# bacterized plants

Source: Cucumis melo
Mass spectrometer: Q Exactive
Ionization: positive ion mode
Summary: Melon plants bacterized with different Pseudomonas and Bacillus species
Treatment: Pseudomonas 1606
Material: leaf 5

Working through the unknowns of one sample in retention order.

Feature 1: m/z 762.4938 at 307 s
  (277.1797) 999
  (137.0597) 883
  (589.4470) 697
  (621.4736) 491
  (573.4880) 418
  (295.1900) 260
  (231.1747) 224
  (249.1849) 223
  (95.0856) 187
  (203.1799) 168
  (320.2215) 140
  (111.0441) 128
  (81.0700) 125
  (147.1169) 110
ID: Losses from the precursor: C2H8NO4P to 621.4736. Small ions: 147.1169 C11H15+, 111.0441 C6H7O2+, 95.0856 C7H11+, 81.0700 C6H9+. No confident formula. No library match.

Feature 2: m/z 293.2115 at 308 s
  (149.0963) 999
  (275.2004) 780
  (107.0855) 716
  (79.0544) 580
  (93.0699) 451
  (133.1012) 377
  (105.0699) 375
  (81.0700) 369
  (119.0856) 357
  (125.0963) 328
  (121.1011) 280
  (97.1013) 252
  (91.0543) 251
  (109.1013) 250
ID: Tentatively the lipid FA 18:4;O (C18H28O3, [M+H]+). Confidence 0.54.
Peak formulas, by exact mass: m/z 79.0544 C6H7+; m/z 81.0700 C6H9+; m/z 91.0543 C7H7+; m/z 93.0699 C7H9+; m/z 97.1013 C7H13+; m/z 105.0699 C8H9+; m/z 107.0855 C8H11+; m/z 109.1013 C8H13+; m/z 119.0856 C9H11+; m/z 121.1011 C9H13+; m/z 125.0963 C8H13O+; m/z 133.1012 C10H13+; m/z 149.0963 C10H13O+; m/z 275.2004 C18H27O2+

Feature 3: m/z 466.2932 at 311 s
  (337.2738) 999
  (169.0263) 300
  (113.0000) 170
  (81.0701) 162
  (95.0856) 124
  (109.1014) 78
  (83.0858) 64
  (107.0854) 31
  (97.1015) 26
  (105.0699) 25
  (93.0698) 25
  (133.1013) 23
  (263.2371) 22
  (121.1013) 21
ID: Tentatively CCCCCC=CCC=CCCCCCCCC(=O)OCC(O)COP(=O)(O)OC or a related isomer (C22H41O7P, [M+NH4]+). Class: Glycerophospholipids. Confidence 0.52.
Chance of each structure for C22H41O7P [M+NH4]+: CCCCCC=CCC=CCCCCCCCC(=O)OCC(O)COP(=O)(O)OC 0.52; CCCCCC=CCC=CCCCCCCCC(=O)OC(CO)COP(=O)(O)OC (in silico) 0.04; other 0.44
Peak formulas, by exact mass: m/z 81.0701 C6H9+; m/z 83.0858 C6H11+; m/z 95.0856 C7H11+; m/z 109.1014 C8H13+; m/z 113.0000 CH6O4P+; m/z 169.0263 C4H10O5P+; m/z 337.2738 C21H37O3+

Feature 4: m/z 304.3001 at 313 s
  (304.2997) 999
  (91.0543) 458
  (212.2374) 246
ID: Benzododecinium, CCCCCCCCCCCC[N+](C)(C)Cc1ccccc1 or a close isomer (C21H38N, [M]+). Class: Benzene and substituted derivatives. Confidence 0.97.
Chance of each structure for C21H38N [M]+: Benzododecinium, CCCCCCCCCCCC[N+](C)(C)Cc1ccccc1 0.97; other 0.03
Peak formulas, by exact mass: m/z 91.0543 C7H7+; m/z 212.2374 C14H30N+; m/z 304.2997 C21H38N+ precursor

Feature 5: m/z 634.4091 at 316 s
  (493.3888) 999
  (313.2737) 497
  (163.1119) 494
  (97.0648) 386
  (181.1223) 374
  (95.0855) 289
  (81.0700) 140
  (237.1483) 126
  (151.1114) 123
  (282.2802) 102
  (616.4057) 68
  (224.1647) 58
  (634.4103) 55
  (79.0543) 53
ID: Ion formula probably C32H61NO9P+.
Peak formulas, by exact mass: m/z 79.0543 C6H7+; m/z 81.0700 C6H9+; m/z 95.0855 C7H11+; m/z 97.0648 C6H9O+; m/z 151.1114 C10H15O+; m/z 163.1119 C11H15O+; m/z 181.1223 C11H17O2+; m/z 224.1647 C13H22NO2+; m/z 237.1483 C14H21O3+; m/z 282.2802 C18H36NO+; m/z 313.2737 C19H37O3+; m/z 493.3888 C30H53O5+; m/z 634.4103 C32H61NO9P+ precursor

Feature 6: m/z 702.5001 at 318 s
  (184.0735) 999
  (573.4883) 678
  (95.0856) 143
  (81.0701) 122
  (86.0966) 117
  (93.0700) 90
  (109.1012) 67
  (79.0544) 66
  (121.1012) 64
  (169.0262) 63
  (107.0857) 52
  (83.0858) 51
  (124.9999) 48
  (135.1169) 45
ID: Small ions: 121.1012 C9H13+, 109.1012 C8H13+, 107.0857 C8H11+, 95.0856 C7H11+, 93.0700 C7H9+, 86.0966 C5H12N+, 83.0858 C6H11+, 81.0701 C6H9+, 79.0544 C6H7+. Formula candidates: C38H74NO6P2+ 0.29. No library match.

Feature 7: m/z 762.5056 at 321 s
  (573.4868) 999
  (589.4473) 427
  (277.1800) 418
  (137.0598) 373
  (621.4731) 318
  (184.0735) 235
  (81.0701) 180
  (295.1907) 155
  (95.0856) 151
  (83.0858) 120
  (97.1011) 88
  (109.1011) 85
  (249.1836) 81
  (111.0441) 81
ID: Probably PE 36:4, C41H74NO8P, as [M+Na]+. This ion alone may not settle the call. Confidence 0.75.
Peak formulas, by exact mass: m/z 81.0701 C6H9+; m/z 83.0858 C6H11+; m/z 95.0856 C7H11+; m/z 97.1011 C7H13+; m/z 109.1011 C8H13+; m/z 111.0441 C6H7O2+; m/z 137.0598 C8H9O2+; m/z 277.1800 C17H25O3+; m/z 295.1907 C17H27O4+

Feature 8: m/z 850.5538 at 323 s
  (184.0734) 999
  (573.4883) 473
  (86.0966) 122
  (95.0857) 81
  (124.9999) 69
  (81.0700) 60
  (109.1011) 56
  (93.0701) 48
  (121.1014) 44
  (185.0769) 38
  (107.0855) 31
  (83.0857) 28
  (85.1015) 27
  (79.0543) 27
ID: Small ions: 109.1011 C8H13+, 95.0857 C7H11+, 86.0966 C5H12N+, 81.0700 C6H9+. No confident formula. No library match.

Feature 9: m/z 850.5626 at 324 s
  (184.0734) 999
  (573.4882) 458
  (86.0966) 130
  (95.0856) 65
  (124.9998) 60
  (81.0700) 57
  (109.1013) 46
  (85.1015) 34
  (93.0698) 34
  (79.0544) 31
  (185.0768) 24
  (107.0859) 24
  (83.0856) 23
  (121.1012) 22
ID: Small ions: 95.0856 C7H11+, 86.0966 C5H12N+, 81.0700 C6H9+. No confident formula. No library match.

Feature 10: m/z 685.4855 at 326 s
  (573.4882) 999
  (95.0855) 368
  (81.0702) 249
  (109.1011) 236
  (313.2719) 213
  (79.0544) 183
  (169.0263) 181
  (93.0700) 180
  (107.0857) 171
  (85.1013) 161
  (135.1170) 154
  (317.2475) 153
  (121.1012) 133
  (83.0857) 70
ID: Small ions: 135.1170 C10H15+, 121.1012 C9H13+, 109.1011 C8H13+, 107.0857 C8H11+, 95.0855 C7H11+, 93.0700 C7H9+, 85.1013 C6H13+, 83.0857 C6H11+, 81.0702 C6H9+, 79.0544 C6H7+. No confident formula. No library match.

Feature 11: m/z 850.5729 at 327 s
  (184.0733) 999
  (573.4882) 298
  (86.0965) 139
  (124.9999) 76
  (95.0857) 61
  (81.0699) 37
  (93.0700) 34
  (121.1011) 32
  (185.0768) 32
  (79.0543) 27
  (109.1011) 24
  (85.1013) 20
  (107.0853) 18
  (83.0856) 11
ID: Small ions: 95.0857 C7H11+, 86.0965 C5H12N+. No confident formula. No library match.

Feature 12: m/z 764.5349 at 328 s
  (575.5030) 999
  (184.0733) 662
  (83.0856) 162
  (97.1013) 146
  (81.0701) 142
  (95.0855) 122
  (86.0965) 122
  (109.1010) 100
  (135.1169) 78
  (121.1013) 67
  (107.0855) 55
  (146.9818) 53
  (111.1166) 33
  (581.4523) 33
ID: Ion formula probably C40H77NO10P+. The selected precursor is its M+2 isotope peak. Confidence 0.51.

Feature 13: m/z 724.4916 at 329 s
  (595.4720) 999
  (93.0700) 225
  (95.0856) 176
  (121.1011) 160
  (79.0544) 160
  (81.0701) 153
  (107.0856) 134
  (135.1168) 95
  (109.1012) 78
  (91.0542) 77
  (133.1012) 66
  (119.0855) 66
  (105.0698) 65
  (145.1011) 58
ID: Ion formula probably C40H71NO8P+. Confidence 0.86.
Peak formulas, by exact mass: m/z 79.0544 C6H7+; m/z 81.0701 C6H9+; m/z 91.0542 C7H7+; m/z 93.0700 C7H9+; m/z 95.0856 C7H11+; m/z 105.0698 C8H9+; m/z 107.0856 C8H11+; m/z 109.1012 C8H13+; m/z 119.0855 C9H11+; m/z 121.1011 C9H13+; m/z 133.1012 C10H13+; m/z 135.1168 C10H15+; m/z 145.1011 C11H13+

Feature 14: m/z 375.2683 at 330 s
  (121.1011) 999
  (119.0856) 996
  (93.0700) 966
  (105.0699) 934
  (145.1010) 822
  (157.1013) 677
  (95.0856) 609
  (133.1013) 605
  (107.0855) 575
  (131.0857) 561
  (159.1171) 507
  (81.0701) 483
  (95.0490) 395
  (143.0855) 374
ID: Ion formula probably C27H35O+. Confidence 0.74.
Chance of each structure: 3-hydroxy-10'-apo-alpha-carotenal, CC(C=CC=O)=CC=CC=C(C)C=CC=C(C)C=CC1C(C)=CC(O)CC1(C)C as [M+H-H2O]+ 0.13; CC(C=CC=O)=CC=CC=C(C)C=CC=C(C)C=CC1C(C)=CC=CC1(C)C as [M+H]+ (in silico) 0.09; other 0.78
Peak formulas, by exact mass: m/z 81.0701 C6H9+; m/z 93.0700 C7H9+; m/z 95.0490 C6H7O+; m/z 95.0856 C7H11+; m/z 105.0699 C8H9+; m/z 107.0855 C8H11+; m/z 119.0856 C9H11+; m/z 121.1011 C9H13+; m/z 131.0857 C10H11+; m/z 133.1013 C10H13+; m/z 143.0855 C11H11+; m/z 145.1010 C11H13+; m/z 157.1013 C12H13+; m/z 159.1171 C12H15+

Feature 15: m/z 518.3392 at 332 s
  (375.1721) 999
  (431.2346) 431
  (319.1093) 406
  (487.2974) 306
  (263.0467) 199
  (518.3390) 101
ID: Losses from the precursor: CH5N to 487.2974. Formula candidates: C30H49NO4P+ 0.34. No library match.

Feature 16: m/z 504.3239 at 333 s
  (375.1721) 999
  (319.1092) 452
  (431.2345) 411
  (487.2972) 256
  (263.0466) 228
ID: [M+NH4]+ of C29H43O4P; best candidate, uncertain: CC(C)(C)c1cc2c(c(C(C)(C)C)c1)OP(=O)(O)Oc1c(cc(C(C)(C)C)cc1C(C)(C)C)C2. Confidence 0.63.
Chance of each structure for C29H43O4P [M+NH4]+: CC(C)(C)c1cc2c(c(C(C)(C)C)c1)OP(=O)(O)Oc1c(cc(C(C)(C)C)cc1C(C)(C)C)C2 0.63; other 0.37
Peak formulas, by exact mass: m/z 263.0466 C13H12O4P+; m/z 319.1092 C17H20O4P+; m/z 375.1721 C21H28O4P+; m/z 431.2345 C25H36O4P+; m/z 487.2972 C29H44O4P+

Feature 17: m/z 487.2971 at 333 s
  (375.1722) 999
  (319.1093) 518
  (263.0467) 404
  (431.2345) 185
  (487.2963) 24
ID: [M+H]+ of C29H43O4P; best candidate, uncertain: CC(C)(C)c1cc2c(c(C(C)(C)C)c1)OP(=O)(O)Oc1c(cc(C(C)(C)C)cc1C(C)(C)C)C2. Confidence 0.54.
Chance of each structure for C29H43O4P [M+H]+: CC(C)(C)c1cc2c(c(C(C)(C)C)c1)OP(=O)(O)Oc1c(cc(C(C)(C)C)cc1C(C)(C)C)C2 0.54; CC(C)(C)c1ccc2c(C(C)(C)C)c1Cc1c(C(C)(C)C)ccc(c1C(C)(C)C)OP(=O)(O)O2 0.04; COP1(=O)Oc2c(cc(C(C)(C)C)cc2C(C)(C)C)-c2cc(C(C)(C)C)cc(C(C)(C)C)c2O1 0.04; CC(C)(C)c1cc2c(c(C(C)(C)C)c1)Cc1c(cc(C(C)(C)C)cc1C(C)(C)C)OP(=O)(O)O2 0.04; other 0.34
Peak formulas, by exact mass: m/z 263.0467 C13H12O4P+; m/z 319.1093 C17H20O4P+; m/z 375.1722 C21H28O4P+; m/z 431.2345 C25H36O4P+; m/z 487.2963 C29H44O4P+ precursor

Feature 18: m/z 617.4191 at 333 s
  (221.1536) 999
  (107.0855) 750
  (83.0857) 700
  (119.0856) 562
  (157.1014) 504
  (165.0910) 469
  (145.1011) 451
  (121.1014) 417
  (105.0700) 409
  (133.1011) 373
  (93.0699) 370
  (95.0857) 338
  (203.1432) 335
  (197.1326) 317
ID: Ion C40H57O5+, likely [M+H]+ of C40H56O5; structure open. Class: Prenol lipids. Confidence 0.87.
Peak formulas, by exact mass: m/z 83.0857 C6H11+; m/z 93.0699 C7H9+; m/z 95.0857 C7H11+; m/z 105.0700 C8H9+; m/z 107.0855 C8H11+; m/z 119.0856 C9H11+; m/z 121.1014 C9H13+; m/z 133.1011 C10H13+; m/z 145.1011 C11H13+; m/z 157.1014 C12H13+; m/z 165.0910 C10H13O2+; m/z 197.1326 C15H17+; m/z 203.1432 C14H19O+; m/z 221.1536 C14H21O2+

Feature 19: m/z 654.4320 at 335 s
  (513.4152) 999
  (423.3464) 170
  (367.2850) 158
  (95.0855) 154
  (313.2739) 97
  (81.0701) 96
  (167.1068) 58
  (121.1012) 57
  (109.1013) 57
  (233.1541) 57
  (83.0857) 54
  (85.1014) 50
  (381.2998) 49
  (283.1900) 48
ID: Ion formula probably C32H65NO10P+. Confidence 0.64.
Peak formulas, by exact mass: m/z 81.0701 C6H9+; m/z 83.0857 C6H11+; m/z 85.1014 C6H13+; m/z 95.0855 C7H11+; m/z 109.1013 C8H13+; m/z 121.1012 C9H13+; m/z 167.1068 C10H15O2+; m/z 233.1541 C15H21O2+; m/z 283.1900 C16H27O4+; m/z 313.2739 C19H37O3+; m/z 367.2850 C22H39O4+; m/z 381.2998 C23H41O4+; m/z 423.3464 C26H47O4+; m/z 513.4152 C30H57O6+

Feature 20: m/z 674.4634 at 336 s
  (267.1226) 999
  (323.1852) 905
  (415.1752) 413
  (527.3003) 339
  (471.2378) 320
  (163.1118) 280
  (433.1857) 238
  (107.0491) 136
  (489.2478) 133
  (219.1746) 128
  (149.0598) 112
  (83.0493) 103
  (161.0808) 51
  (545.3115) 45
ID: Likely CC(C)(C)c1cc(CCC(=O)OCC(CO)(CO)COC(=O)CCc2cc(C(C)(C)C)c(O)c(C(C)(C)C)c2)cc(C(C)(C)C)c1O (C39H60O8, [M+NH4]+). Class: Benzene and substituted derivatives. Confidence 0.77.
Chance of each structure for C39H60O8 [M+NH4]+: CC(C)(C)c1cc(CCC(=O)OCC(CO)(CO)COC(=O)CCc2cc(C(C)(C)C)c(O)c(C(C)(C)C)c2)cc(C(C)(C)C)c1O 0.77; other 0.23
Peak formulas, by exact mass: m/z 83.0493 C5H7O+; m/z 107.0491 C7H7O+ hydroxybenzyl; m/z 149.0598 C9H9O2+; m/z 161.0808 C7H13O4+; m/z 163.1118 C11H15O+; m/z 219.1746 C15H23O+ (piece *Cc1cc(C(C)(C)C)c(O)c(C(C)(C)C)c1); m/z 267.1226 C14H19O5+; m/z 323.1852 C18H27O5+; m/z 433.1857 C23H29O8+; m/z 489.2478 C27H37O8+; m/z 545.3115 C31H45O8+

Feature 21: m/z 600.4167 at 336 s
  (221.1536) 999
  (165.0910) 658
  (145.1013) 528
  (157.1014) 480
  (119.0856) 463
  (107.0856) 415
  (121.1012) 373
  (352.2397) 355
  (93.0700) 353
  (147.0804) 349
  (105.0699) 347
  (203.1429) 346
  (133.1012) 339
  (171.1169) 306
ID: Small ions: 171.1169 C13H15+, 157.1014 C12H13+, 145.1013 C11H13+, 133.1012 C10H13+, 121.1012 C9H13+, 119.0856 C9H11+, 107.0856 C8H11+, 105.0699 C8H9+, 93.0700 C7H9+. Formula candidates: C36H59NO4P+ 0.09. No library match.

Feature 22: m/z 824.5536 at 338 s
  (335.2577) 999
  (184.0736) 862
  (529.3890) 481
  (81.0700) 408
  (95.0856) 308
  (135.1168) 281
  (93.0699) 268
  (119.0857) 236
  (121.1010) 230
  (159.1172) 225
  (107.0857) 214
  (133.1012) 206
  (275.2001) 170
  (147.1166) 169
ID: Small ions: 159.1172 C12H15+, 147.1166 C11H15+, 135.1168 C10H15+, 133.1012 C10H13+, 121.1010 C9H13+, 119.0857 C9H11+, 107.0857 C8H11+, 95.0856 C7H11+, 93.0699 C7H9+, 81.0700 C6H9+. No confident formula. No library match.

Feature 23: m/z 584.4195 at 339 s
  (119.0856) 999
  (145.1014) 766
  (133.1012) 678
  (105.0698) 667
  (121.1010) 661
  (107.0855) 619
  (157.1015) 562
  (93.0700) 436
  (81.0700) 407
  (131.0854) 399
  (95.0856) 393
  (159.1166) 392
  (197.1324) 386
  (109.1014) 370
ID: Small ions: 159.1166 C12H15+, 157.1015 C12H13+, 145.1014 C11H13+, 133.1012 C10H13+, 131.0854 C10H11+, 121.1010 C9H13+, 119.0856 C9H11+, 109.1014 C8H13+, 107.0855 C8H11+, 105.0698 C8H9+, 95.0856 C7H11+, 93.0700 C7H9+, 81.0700 C6H9+. No confident formula. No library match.

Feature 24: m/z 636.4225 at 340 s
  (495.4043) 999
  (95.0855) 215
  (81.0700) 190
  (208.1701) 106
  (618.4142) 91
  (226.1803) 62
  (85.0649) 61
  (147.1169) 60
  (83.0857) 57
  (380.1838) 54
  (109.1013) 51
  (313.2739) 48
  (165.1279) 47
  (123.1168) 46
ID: Tentatively the lipid PE 27:1;O (C32H62NO9P, [M+H]+). Confidence 0.71.
Peak formulas, by exact mass: m/z 81.0700 C6H9+; m/z 83.0857 C6H11+; m/z 85.0649 C5H9O+; m/z 95.0855 C7H11+; m/z 109.1013 C8H13+; m/z 123.1168 C9H15+; m/z 147.1169 C11H15+; m/z 165.1279 C11H17O+; m/z 208.1701 C13H22NO+; m/z 226.1803 C13H24NO2+; m/z 313.2739 C19H37O3+; m/z 380.1838 C16H31NO7P+; m/z 495.4043 C30H55O5+; m/z 618.4142 C32H61NO8P+

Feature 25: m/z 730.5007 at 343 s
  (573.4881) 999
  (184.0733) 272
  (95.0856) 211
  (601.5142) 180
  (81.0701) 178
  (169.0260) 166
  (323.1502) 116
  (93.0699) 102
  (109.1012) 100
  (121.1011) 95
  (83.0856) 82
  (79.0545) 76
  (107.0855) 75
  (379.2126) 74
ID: Probably PS O-33:3, C39H72NO9P, as [M+H]+. Confidence 0.75.
Peak formulas, by exact mass: m/z 79.0545 C6H7+; m/z 81.0701 C6H9+; m/z 83.0856 C6H11+; m/z 93.0699 C7H9+; m/z 95.0856 C7H11+; m/z 107.0855 C8H11+; m/z 109.1012 C8H13+; m/z 121.1011 C9H13+; m/z 169.0260 C4H10O5P+; m/z 184.0733 C5H15NO4P+; m/z 323.1502 C17H23O6+; m/z 379.2126 C21H31O6+; m/z 573.4881 C37H65O4+

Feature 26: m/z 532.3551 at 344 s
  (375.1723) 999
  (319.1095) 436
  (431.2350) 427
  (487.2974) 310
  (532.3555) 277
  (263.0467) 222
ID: Losses from the precursor: C2H7N to 487.2974. Formula candidates: C31H51NO4P+ 0.38. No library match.

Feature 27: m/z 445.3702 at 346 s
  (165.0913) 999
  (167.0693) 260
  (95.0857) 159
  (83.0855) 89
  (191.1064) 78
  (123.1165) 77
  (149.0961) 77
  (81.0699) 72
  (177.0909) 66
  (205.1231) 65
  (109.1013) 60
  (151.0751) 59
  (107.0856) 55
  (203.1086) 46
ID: Small ions: 165.0913 C10H13O2+, 149.0961 C10H13O+, 123.1165 C9H15+, 109.1013 C8H13+, 107.0856 C8H11+, 95.0857 C7H11+, 83.0855 C6H11+, 81.0699 C6H9+. No confident formula. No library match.

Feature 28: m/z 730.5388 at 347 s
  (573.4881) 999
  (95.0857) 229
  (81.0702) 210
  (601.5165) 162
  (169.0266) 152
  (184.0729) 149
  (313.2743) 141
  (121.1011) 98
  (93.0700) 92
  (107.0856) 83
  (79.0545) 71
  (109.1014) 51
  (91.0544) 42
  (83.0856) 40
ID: Ion formula probably C40H77NO8P+. Confidence 0.77.
Chance of each structure for C40H73O8P [M+NH4]+: CCC=CCC=CCC=CCCCCCCCCCC(=O)OC(COC(=O)CCCCCCCCCCCCCCC)COP(=O)(O)OC 0.18; CCC=CCC=CCC=CCCCCCCCC(=O)OC(COC(=O)CCCCCCCCCCCCCCCCC)COP(=O)(O)OC 0.17; other 0.65
Peak formulas, by exact mass: m/z 79.0545 C6H7+; m/z 81.0702 C6H9+; m/z 91.0544 C7H7+; m/z 93.0700 C7H9+; m/z 95.0857 C7H11+; m/z 107.0856 C8H11+; m/z 109.1014 C8H13+; m/z 121.1011 C9H13+; m/z 169.0266 C4H10O5P+; m/z 184.0729 C5H15NO4P+; m/z 313.2743 C19H37O3+; m/z 573.4881 C37H65O4+

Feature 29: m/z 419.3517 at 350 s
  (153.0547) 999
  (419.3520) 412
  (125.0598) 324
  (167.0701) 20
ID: Ion formula probably C27H47O3+. Class: Prenol lipids. Confidence 0.87.
Peak formulas, by exact mass: m/z 125.0598 C7H9O2+; m/z 153.0547 C8H9O3+; m/z 419.3520 C27H47O3+ precursor
